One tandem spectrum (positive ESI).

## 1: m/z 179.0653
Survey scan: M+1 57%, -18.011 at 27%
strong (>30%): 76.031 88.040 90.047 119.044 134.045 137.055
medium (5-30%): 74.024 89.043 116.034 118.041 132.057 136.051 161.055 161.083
Precursor loses C2H2O to 137.055, CH3NO to 134.045, C2H4O2 to 119.044. Fragments with one fitting formula: 116.034 C4H6NO3+, 88.040 C3H6NO2+, 74.024 C2H4NO2+. Retention 598 s. Energy setting: 35.

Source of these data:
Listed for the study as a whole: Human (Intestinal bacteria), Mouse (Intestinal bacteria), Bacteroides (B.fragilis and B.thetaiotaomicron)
MS platform: Thermo Q-Exactive HF
Method: HILIC-HRMS
Treatment: 13C-labelled inulin tracer
Material: microbial cells
Time: 24 h
This injection: sample source: Human feces
Study: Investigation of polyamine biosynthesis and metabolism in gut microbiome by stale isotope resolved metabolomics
